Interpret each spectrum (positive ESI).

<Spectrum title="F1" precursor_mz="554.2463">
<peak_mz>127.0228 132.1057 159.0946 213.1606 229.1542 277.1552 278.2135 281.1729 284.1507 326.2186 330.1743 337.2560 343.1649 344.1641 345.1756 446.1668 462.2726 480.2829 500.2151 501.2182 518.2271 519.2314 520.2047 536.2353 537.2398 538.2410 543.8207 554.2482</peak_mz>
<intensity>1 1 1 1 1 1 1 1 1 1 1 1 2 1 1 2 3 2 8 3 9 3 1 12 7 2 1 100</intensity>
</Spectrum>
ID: Mass differences fit 2 H2O to 518.2271, 3 H2O to 500.2151. Formula: undetermined. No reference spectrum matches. Retention time: 266 s.

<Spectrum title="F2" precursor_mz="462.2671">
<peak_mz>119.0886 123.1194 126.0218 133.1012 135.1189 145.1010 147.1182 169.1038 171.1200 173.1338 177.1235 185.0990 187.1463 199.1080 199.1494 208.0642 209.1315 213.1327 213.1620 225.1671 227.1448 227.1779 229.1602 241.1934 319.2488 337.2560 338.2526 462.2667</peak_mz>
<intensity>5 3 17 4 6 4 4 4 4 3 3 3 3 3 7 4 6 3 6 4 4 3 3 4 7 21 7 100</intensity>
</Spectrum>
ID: Best ion formula, uncertain: C26H40NO4S+. Retention time: 267 s.
Fragment ions: 119.0886 C6H15S+; 126.0218 C2H8NO3S+; 133.1012 C10H13+; 145.1010 C11H13+; 147.1182 C11H15+; 173.1338 C13H17+; 199.1494 C15H19+; 208.0642 C7H14NO4S+; 213.1327 C12H21OS+; 225.1671 C14H25S+; 227.1448 C16H19O+; 229.1602 C16H21O+; 337.2560 C21H37OS+; 338.2526 C20H36NOS+; 462.2667 precursor

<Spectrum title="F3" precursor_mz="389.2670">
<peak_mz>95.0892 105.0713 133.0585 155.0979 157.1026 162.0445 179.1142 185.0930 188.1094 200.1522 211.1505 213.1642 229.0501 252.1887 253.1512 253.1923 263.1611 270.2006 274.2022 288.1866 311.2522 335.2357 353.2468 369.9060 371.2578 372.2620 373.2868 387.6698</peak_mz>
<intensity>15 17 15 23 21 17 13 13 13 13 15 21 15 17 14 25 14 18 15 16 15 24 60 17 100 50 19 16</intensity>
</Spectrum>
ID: Mass differences fit H2O to 371.2578, 2 H2O to 353.2468, 3 H2O to 335.2357. Fragments with one fitting formula: 157.1026 C12H13+. Formula: undetermined. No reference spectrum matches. Retention time: 278 s.

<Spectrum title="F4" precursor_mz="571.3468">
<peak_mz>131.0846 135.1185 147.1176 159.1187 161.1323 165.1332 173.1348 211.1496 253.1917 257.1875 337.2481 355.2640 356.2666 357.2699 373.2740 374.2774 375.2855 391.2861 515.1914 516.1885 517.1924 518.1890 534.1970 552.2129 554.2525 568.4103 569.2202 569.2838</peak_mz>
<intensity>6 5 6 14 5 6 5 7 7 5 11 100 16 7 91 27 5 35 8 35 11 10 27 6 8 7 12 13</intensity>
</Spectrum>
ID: C30H51O10+; most likely C30H50O10 as [M+H]+. No structure assigned. Some main peaks are unassigned, so the spectrum may be mixed. Retention time: 283 s.

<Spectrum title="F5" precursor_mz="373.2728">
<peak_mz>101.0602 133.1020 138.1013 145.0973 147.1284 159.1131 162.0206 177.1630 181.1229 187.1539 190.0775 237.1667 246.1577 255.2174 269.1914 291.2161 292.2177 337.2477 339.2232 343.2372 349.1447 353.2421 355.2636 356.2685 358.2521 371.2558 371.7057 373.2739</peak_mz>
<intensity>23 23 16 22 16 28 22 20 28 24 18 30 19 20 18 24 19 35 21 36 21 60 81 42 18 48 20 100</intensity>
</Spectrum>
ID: Ion formula C24H37O3+; adduct and structure open. This scan alone may not settle the call. Some main peaks are unassigned, so the spectrum may be mixed. Retention time: 284 s.

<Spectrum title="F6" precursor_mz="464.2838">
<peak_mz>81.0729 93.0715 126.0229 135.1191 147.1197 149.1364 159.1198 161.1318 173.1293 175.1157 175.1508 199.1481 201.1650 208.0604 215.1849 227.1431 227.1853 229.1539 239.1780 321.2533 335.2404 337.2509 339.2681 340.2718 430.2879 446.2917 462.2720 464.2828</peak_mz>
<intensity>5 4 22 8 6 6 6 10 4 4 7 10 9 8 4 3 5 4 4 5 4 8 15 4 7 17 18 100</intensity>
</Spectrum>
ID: Ion formula C26H42NO4S+; adduct and structure open. Retention time: 285 s.

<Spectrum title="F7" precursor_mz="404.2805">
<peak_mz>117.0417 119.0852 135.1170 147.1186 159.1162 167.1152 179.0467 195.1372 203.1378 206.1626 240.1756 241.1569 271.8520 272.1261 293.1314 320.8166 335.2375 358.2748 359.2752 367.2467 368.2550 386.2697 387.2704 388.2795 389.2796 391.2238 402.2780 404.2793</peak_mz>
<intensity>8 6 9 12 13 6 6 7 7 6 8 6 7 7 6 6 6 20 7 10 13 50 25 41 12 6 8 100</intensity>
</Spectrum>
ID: Best ion formula, uncertain: C24H38NO4+. Retention time: 286 s.

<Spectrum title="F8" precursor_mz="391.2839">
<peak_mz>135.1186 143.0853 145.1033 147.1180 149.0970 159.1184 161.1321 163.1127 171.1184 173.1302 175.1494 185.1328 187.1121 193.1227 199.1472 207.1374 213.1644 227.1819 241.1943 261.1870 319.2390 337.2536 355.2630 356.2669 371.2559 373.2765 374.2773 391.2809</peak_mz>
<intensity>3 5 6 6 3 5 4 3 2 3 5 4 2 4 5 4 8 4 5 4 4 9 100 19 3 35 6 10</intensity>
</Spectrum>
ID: Ion formula C24H39O4+; adduct and structure open. This scan alone may not settle the call. Retention time: 288 s.

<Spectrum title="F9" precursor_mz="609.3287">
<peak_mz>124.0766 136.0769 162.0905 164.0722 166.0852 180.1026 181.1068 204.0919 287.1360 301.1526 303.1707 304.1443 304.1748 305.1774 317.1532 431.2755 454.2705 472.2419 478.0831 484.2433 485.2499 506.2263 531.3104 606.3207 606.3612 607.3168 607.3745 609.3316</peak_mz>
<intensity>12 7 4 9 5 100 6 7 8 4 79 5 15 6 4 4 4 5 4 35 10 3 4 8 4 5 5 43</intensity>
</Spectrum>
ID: C33H45N4O7+; most likely C33H44N4O7 as [M+H]+. No structure assigned. Likely class: Tetrapyrroles and derivatives. This scan alone may not settle the call. Retention time: 289 s.
Fragment ions: 124.0766 C7H10NO+; 136.0769 C8H10NO+; 164.0722 C9H10NO2+; 180.1026 C10H14NO2+; 287.1360 C11H19N4O5+; 303.1707 C17H23N2O3+; 431.2755 C21H39N2O7+; 609.3316 precursor

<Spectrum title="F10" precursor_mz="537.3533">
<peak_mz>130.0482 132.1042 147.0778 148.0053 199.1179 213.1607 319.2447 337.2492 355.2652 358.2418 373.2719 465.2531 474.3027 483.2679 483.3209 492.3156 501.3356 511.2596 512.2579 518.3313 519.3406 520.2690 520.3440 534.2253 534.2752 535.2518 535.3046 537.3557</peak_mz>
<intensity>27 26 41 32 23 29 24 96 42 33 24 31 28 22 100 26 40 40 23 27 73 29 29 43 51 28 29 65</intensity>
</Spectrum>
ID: Best ion formula, uncertain: C29H49N2O7+. Retention time: 291 s.

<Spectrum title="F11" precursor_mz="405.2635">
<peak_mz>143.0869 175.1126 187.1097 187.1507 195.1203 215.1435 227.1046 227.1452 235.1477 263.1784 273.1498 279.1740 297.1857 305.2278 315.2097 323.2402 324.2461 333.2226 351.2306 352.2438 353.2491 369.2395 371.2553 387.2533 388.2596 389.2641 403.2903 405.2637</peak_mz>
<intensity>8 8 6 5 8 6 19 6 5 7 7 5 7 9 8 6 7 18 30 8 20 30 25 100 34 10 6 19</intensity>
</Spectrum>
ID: Ion formula C24H37O5+; adduct and structure open. This scan alone may not settle the call. Retention time: 297 s.

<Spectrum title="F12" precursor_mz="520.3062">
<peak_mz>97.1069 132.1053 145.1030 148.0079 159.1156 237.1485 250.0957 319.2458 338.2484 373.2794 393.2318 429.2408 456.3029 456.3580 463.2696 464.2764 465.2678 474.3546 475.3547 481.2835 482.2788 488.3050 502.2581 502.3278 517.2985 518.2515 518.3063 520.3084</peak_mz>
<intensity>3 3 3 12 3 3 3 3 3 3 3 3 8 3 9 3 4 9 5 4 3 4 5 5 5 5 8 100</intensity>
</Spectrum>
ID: Ion formula C27H47NNaO5S+; adduct and structure open. Another ion of the same compound would help confirm this. Retention time: 298 s.

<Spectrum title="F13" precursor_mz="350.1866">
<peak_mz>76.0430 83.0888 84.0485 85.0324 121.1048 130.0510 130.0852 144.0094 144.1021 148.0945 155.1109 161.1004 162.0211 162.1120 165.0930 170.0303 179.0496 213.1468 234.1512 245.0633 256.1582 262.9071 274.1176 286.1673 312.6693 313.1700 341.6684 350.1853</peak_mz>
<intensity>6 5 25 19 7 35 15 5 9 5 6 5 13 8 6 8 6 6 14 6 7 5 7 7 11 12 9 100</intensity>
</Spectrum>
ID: Fragments with one fitting formula: 130.0510 C5H8NO3+. Formula: undetermined. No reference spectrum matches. Retention time: 301 s.

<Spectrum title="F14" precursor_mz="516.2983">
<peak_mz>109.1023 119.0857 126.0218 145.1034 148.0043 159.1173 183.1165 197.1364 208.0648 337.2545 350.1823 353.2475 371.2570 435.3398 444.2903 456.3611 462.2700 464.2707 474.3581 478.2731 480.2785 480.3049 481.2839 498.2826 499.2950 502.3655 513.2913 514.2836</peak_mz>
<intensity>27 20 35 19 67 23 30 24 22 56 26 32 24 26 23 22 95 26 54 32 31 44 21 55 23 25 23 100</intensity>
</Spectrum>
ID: Best ion formula, uncertain: C26H46NO7S+. Retention time: 301 s.

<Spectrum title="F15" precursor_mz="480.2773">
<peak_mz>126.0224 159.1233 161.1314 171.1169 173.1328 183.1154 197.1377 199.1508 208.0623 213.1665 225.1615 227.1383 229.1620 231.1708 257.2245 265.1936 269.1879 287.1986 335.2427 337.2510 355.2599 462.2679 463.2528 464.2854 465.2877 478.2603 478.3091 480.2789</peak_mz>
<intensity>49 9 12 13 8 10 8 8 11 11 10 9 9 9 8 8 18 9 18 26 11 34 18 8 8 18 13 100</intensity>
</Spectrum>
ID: Ion formula C26H42NO5S+; adduct and structure open. Retention time: 304 s.

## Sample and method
Sample origin: Mus musculus
MS platform: maXis
Study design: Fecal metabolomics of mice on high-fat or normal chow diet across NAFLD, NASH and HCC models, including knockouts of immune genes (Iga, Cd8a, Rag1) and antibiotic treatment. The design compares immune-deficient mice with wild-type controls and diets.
Health: SI, NASH, obese, CD8KO
Material: feces
Treatment: high-fat diet
Time: 11 months
Extract: ethanol-water (9:1)
Genotype: Cd8a knockout
Method: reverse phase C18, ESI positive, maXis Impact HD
Strain: C57Bl/6
Antibiotics: none
Dataset: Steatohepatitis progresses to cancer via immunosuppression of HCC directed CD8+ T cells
